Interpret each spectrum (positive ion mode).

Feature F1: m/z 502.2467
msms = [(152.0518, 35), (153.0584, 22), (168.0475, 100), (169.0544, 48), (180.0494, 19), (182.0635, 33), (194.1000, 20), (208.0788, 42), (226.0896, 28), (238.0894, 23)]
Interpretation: Candidate ion formulas, none certain: C24H40NO8S+ (score 0.36, explains 96%). Elutes at 228 s.

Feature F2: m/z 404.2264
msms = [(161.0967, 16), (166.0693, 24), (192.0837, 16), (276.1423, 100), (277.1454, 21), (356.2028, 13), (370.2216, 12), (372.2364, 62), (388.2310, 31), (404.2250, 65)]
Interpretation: Candidate ion formulas, none certain: C23H34NO3S+ (score 0.40, explains 80%). Elutes at 233 s.

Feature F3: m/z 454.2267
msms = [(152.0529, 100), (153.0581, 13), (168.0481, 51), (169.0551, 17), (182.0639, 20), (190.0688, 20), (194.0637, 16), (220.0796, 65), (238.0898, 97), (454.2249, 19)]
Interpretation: Candidate ion formulas, none certain: C23H36NO6S+ (score 0.55, explains 96%). If C23H36NO6S+: fragment formulas: 238.0898 C12H16NO2S+, 220.0796 C12H14NOS+, 194.0637 C10H12NOS+, 190.0688 C11H12NS+, 182.0639 C9H12NOS+. Elutes at 235 s.

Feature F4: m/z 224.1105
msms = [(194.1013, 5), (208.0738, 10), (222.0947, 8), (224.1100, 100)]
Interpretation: Best ion formula, uncertain: C12H18NOS+. A better scan would help confirm this. Elutes at 246 s.

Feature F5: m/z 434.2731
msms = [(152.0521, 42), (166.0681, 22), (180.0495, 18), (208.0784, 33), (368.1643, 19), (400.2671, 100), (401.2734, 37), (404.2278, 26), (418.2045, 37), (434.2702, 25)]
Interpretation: Not annotated. Elutes at 249 s.

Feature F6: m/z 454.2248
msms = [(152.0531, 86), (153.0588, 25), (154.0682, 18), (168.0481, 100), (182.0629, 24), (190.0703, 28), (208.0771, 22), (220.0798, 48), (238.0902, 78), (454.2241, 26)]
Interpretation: Candidate ion formulas, none certain: C23H36NO6S+ (score 0.31, explains 96%). Elutes at 253 s.

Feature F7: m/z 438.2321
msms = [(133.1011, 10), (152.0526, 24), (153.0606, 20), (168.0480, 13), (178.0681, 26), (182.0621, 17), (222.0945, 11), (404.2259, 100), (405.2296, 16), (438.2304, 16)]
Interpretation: Candidate ion formulas, none certain: C23H36NO5S+ (score 0.52, explains 95%). Top candidate: [M+H]+ of C23H35NO5S. If C23H36NO5S+: fragments: 222.0945 C12H16NOS+, 182.0621 C9H12NOS+, 133.1011 C10H13+. Elutes at 257 s.

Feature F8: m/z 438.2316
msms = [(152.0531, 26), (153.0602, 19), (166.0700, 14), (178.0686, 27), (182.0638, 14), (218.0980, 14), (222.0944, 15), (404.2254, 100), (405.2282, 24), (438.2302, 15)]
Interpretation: Candidate ion formulas, none certain: C23H36NO5S+ (score 0.61, explains 94%). Top candidate: [M+H]+ of C23H35NO5S. If C23H36NO5S+: fragments: 222.0944 C12H16NOS+, 182.0638 C9H12NOS+. Elutes at 258 s.

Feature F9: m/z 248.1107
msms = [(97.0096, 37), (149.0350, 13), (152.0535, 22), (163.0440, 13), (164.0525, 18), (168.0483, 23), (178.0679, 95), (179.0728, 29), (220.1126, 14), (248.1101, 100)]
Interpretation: Best ion formula, uncertain: C14H18NOS+. Elutes at 259 s.
Peak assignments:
248.1101: C14H18NOS+ precursor
164.0525: C9H10NS+ (C5H8O lost)
163.0440: C9H9NS+•
97.0096: C5H5S+

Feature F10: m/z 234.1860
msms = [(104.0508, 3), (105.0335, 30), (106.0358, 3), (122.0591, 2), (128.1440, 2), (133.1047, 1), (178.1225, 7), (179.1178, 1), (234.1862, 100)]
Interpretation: [M+H]+ of C15H23NO; best candidate, uncertain: N,N-dibutylbenzamide, CCCCN(CCCC)C(=O)c1ccccc1. Likely class: Benzene and substituted derivatives. Elutes at 270 s.
Peak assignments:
234.1862: C15H24NO+ precursor
178.1225: C11H16NO+ (C4H8 lost)
128.1440: C8H18N+
122.0591: C7H8NO+
105.0335: C7H5O+
Candidates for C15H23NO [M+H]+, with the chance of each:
N,N-dibutylbenzamide, CCCCN(CCCC)C(=O)c1ccccc1: 51%
something else: 49%

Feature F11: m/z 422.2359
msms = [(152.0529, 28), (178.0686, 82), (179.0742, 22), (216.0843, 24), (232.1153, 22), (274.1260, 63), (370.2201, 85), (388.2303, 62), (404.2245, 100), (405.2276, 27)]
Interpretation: Losses from the precursor: H2O to 404.2245. Candidate ion formulas, none certain: C23H36NO4S+ (score 0.89, explains 91%). Top candidate: [M+H]+ of C23H35NO4S. If C23H36NO4S+: assigned ions: 404.2245 C23H34NO3S+, 274.1260 C16H20NOS+, 232.1153 C14H18NS+, 216.0843 C13H14NS+. Elutes at 274 s.

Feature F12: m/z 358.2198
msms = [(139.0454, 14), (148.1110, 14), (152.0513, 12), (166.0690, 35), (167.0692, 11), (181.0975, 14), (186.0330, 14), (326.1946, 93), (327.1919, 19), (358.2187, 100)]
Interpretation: Losses from the precursor: CH4O to 326.1946. Elutes at 277 s.

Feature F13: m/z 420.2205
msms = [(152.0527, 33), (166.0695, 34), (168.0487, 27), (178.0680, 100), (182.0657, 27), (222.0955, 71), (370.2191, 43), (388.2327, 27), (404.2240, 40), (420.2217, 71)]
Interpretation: Candidate ion formulas, none certain: C23H34NO4S+ (score 0.51, explains 87%). Top candidate: [M+H]+ of C23H33NO4S. Elutes at 291 s.

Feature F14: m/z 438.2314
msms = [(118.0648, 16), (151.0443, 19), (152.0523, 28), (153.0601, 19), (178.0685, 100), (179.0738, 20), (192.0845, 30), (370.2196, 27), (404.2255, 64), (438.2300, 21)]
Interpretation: Best ion formula, uncertain: C23H36NO5S+. Elutes at 294 s.
Peak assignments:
438.2300: C23H36NO5S+ precursor
192.0845: C11H14NS+
151.0443: C8H9NS+•
118.0648: C8H8N+

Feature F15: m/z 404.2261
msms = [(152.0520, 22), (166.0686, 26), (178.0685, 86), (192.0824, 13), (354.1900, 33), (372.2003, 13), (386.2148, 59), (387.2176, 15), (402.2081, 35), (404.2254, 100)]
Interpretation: Losses from the precursor: H2O to 386.2148, CH4O to 372.2003. Candidate ion formulas, none certain: C23H34NO3S+ (score 0.74, explains 85%). Top candidate: [M+H]+ of C23H33NO3S. If C23H34NO3S+: peaks explained: 386.2148 C23H32NO2S+, 372.2003 C22H30NO2S+, 354.1900 C22H28NOS+. Elutes at 295 s.

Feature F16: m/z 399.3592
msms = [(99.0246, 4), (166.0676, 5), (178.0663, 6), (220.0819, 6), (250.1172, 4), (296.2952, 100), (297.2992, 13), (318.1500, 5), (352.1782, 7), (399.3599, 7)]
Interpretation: [M+H]+ of C23H46N2O3; probably pendecamaine, CCCCCCCCCCCCCCCC(=O)NCCC[N+](C)(C)CC(=O)[O-] or a near isomer. A better scan would help confirm this. Elutes at 297 s.
Peak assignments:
399.3599: C23H47N2O3+ precursor
296.2952: C19H38NO+
Candidates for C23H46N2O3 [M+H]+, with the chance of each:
pendecamaine, CCCCCCCCCCCCCCCC(=O)NCCC[N+](C)(C)CC(=O)[O-]: 76%
something else: 24%

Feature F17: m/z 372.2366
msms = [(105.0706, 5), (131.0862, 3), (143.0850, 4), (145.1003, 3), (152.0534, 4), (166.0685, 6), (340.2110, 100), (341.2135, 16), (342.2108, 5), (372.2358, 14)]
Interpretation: Best ion formula, uncertain: C23H34NOS+. Likely class: Azoles. Elutes at 306 s.
Peak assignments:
372.2358: C23H34NOS+ precursor
340.2110: C22H30NS+ (CH4O lost)
143.0850: C11H11+
105.0706: C8H9+
Candidates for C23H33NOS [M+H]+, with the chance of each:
C=CCC(CCC(C)=CC=CCCC=Cc1csc(C2CC2C)n1)OC: 48%
something else: 52%

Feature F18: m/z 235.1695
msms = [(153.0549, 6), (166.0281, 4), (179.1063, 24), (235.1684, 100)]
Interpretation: Likely formula C15H22O2 ([M+H]+, ion C15H23O2+). Elutes at 318 s.
Peak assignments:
235.1684: C15H23O2+ precursor
179.1063: C11H15O2+ (C4H8 lost)

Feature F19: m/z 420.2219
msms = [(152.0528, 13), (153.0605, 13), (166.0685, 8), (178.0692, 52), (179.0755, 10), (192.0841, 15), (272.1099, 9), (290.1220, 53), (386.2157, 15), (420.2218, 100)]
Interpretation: Candidate ion formulas, none certain: C23H34NO4S+ (score 0.26, explains 96%). Elutes at 333 s.

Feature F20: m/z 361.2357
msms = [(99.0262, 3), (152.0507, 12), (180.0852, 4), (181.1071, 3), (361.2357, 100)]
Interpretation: Composition C20H34NaO4+; not identified further. A better scan would help confirm this. Elutes at 333 s.

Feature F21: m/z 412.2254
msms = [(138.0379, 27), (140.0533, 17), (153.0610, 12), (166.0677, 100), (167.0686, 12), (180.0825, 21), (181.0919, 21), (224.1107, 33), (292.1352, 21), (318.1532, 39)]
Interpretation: Unassigned. Elutes at 362 s.

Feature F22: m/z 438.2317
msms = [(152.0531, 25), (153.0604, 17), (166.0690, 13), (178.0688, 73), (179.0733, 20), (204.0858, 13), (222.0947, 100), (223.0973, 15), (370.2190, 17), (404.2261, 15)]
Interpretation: Candidate ion formulas, none certain: C23H36NO5S+ (score 0.61, explains 96%). Top candidate: [M+H]+ of C23H35NO5S. If C23H36NO5S+: peaks explained: 222.0947 C12H16NOS+, 204.0858 C8H14NO5+. Elutes at 372 s.

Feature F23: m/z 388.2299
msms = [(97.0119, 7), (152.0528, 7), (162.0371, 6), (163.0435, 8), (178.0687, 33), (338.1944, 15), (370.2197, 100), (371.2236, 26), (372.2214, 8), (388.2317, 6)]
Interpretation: Losses from the precursor: H2O to 370.2197. Candidate ion formulas, none certain: C23H34NO2S+ (score 0.16, explains 68%). Elutes at 389 s.

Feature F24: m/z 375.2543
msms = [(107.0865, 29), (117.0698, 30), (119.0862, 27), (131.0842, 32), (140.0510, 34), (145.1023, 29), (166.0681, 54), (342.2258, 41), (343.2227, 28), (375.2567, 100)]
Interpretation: Best ion formula, uncertain: C23H35O4+. A better scan would help confirm this. Elutes at 390 s.

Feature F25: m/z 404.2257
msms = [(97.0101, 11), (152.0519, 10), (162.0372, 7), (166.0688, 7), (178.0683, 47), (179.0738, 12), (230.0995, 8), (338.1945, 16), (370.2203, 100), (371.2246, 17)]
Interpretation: Best ion formula, uncertain: C23H34NO3S+. A better scan would help confirm this. Elutes at 405 s.

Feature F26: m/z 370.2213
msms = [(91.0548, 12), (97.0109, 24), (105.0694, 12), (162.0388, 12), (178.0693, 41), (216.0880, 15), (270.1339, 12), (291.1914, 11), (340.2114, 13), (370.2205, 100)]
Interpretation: Losses from the precursor: CH2O to 340.2114. By mass alone: 105.0694 C8H9+, 91.0548 C7H7+. Elutes at 408 s.

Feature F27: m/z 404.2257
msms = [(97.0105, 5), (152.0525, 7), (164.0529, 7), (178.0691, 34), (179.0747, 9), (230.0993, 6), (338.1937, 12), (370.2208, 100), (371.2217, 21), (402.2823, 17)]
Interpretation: Best ion formula, uncertain: C23H34NO3S+. A better scan would help confirm this. Elutes at 408 s.

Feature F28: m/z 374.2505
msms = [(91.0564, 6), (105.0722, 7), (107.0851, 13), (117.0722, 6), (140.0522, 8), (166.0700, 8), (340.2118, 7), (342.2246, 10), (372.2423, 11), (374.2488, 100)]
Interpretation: Likely Curacin A, C=CCC(CCC(C)=CC=CCCC=CC1CSC(C2CC2C)=N1)OC (C23H35NOS, [M+H]+). Likely class: Steroids and steroid derivatives. Elutes at 418 s.
Peak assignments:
342.2246: C22H32NS+ (CH4O lost)
117.0722: C6H13S+
107.0851: C8H11+
105.0722: C5H13S+
Candidates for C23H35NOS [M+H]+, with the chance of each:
Curacin A, C=CCC(CCC(C)=CC=CCCC=CC1CSC(C2CC2C)=N1)OC: 71%
something else: 29%

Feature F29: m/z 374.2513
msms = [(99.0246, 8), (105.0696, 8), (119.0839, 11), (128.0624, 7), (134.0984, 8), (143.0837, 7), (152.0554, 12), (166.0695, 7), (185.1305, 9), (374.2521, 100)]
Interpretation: Composition C23H36NOS+; not identified further. A better scan would help confirm this. Elutes at 424 s.

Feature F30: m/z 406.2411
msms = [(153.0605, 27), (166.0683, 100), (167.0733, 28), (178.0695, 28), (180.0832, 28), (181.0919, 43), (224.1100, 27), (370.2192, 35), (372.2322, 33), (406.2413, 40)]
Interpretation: Best ion formula, uncertain: C23H36NO3S+. Elutes at 431 s.
Peak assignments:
406.2413: C23H36NO3S+ precursor
370.2192: C23H32NOS+ (2 H2O lost)
224.1100: C12H18NOS+
181.0919: C10H15NS+•
180.0832: C10H14NS+

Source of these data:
Organism: Cyanobacteria
Instrument: maXis
Data set: Cyanobacteria Plate 32 33 34
